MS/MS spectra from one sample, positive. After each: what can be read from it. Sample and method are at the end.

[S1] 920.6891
>20%: 920.6877 [C46H98NO16+ (precursor)], 89.0604 [C4H9O2+]
<20%: 133.0860 [C6H13O3+], 917.5770, 177.1129 [C8H17O4+], 117.0910 [C6H13O2+], 918.5756, 99.1154, 155.1804, 85.1036, 903.7174, 184.0738 [C9H12O4+•], 859.6349 [C44H91O15+ (C2H7NO lost)], 161.1204 [C11H15N+•], 221.1348, 903.6481, 141.1621, 217.1507, 169.1952 [C12H25+], 327.1916, 465.3334, 739.4775, 157.1213 [C9H17O2+], 904.6250, 677.9825, 281.1471, 358.3436, 113.1304, 134.0908, 127.1476 [C9H19+], 221.1109, 523.3943, 315.3173, 496.8491, 524.2696, 904.6827
ID: C46H98NO16+; most likely C46H94O16 as [M+NH4]+. No structure assigned. A better scan would help confirm this. Estimated probability 0.78. RT 454 s.
Structure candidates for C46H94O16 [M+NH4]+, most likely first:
- CCCCCCCCCCCCCCCCOCCOCCOCCOCCOCCOCCOCCOCCOCCOCCOCCOCCOCCOCCOCCO: 0.16
- other: 0.84

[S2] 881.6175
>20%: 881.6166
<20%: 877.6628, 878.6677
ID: Tentative composition C44H90NaO15+. Another ion of the same compound would help confirm this. RT 455 s.

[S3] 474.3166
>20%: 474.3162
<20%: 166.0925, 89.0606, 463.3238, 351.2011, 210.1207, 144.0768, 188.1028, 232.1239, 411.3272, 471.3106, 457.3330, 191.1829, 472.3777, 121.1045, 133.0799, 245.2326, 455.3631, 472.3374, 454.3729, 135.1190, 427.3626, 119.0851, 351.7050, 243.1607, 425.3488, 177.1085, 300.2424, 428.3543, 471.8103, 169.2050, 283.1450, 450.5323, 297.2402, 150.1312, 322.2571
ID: Small ions: 144.0768 C5H10N3O2+, 119.0851 C9H11+. Formula: undetermined. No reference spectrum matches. RT 455 s.

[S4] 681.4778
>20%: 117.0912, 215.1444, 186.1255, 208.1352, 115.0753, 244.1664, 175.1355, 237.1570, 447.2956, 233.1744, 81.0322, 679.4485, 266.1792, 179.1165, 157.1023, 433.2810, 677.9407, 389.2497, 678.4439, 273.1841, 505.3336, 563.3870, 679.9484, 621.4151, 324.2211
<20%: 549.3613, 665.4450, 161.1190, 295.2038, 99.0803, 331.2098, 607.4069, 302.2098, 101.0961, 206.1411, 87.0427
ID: Small ions: 117.0912 C6H13O2+, 115.0753 C6H11O2+, 101.0961 C6H13O+, 99.0803 C6H11O+. Formula: undetermined. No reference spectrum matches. RT 455 s.

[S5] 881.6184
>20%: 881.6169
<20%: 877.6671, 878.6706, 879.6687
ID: Tentative composition C44H90NaO15+. Another ion of the same compound would help confirm this. RT 455 s.

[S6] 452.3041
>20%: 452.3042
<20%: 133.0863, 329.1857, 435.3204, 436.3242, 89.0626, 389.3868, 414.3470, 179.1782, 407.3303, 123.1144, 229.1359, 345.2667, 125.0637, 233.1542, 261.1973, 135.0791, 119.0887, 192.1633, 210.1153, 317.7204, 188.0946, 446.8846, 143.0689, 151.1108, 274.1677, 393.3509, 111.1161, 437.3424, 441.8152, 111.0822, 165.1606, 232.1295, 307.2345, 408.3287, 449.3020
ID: Small ions: 133.0863 C6H13O3+, 111.1161 C8H15+. Possible markers: 133.0863 (polyethylene glycol unit). Formula: undetermined. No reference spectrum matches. RT 456 s.

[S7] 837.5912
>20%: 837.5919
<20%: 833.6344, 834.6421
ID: Tentative composition C42H86NaO14+. Another ion of the same compound would help confirm this. RT 456 s.

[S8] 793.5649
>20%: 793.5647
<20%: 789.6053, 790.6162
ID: Tentative composition C40H82NaO13+. Another ion of the same compound would help confirm this. RT 456 s.

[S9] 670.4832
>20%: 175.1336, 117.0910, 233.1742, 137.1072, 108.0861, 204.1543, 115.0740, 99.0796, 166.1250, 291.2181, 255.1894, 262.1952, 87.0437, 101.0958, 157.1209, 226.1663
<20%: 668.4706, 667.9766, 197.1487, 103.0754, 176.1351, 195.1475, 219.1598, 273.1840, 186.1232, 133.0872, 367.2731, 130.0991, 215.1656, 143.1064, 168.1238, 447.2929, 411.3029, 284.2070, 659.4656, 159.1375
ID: Small ions: 168.1238 C7H14N5+, 159.1375 C9H19O2+, 143.1064 C8H15O2+, 137.1072 C8H13N2+, 117.0910 C6H13O2+, 103.0754 C5H11O2+, 101.0958 C6H13O+, 87.0437 C4H7O2+. Formula: undetermined. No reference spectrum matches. RT 457 s.

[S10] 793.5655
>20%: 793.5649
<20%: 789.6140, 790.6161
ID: Tentative composition C40H82NaO13+. Another ion of the same compound would help confirm this. RT 457 s.

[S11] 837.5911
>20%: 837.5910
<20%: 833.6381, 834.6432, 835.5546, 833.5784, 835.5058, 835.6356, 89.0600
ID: Tentative composition C42H86NaO14+. Another ion of the same compound would help confirm this. RT 457 s.

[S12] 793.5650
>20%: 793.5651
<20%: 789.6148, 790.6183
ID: Tentative composition C40H82NaO13+. Another ion of the same compound would help confirm this. RT 458 s.

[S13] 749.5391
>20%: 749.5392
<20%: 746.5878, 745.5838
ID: Tentative composition C38H78NaO12+. Another ion of the same compound would help confirm this. RT 459 s.

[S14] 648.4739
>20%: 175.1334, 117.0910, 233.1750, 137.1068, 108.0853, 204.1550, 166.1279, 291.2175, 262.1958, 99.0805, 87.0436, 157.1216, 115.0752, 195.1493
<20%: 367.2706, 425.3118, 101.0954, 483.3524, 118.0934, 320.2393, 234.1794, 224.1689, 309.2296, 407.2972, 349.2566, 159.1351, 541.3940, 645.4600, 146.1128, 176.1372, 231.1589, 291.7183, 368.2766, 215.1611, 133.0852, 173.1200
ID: Small ions: 137.1068 C8H13N2+, 117.0910 C6H13O2+, 115.0752 C6H11O2+, 99.0805 C6H11O+, 87.0436 C4H7O2+. Formula: undetermined. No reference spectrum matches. RT 459 s.

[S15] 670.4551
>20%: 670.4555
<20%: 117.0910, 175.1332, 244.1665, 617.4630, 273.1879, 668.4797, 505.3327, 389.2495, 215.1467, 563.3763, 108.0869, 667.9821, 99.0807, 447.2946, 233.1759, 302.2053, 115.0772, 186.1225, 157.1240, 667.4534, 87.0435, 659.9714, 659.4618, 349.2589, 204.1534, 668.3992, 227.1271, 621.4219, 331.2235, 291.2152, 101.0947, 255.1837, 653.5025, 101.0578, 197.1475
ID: Small ions: 117.0910 C6H13O2+, 99.0807 C6H11O+, 87.0435 C4H7O2+. Formula: undetermined. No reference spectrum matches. RT 459 s.

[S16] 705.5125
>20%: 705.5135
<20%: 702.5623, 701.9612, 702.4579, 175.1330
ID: Tentative composition C36H74NaO11+. Another ion of the same compound would help confirm this. RT 459 s.
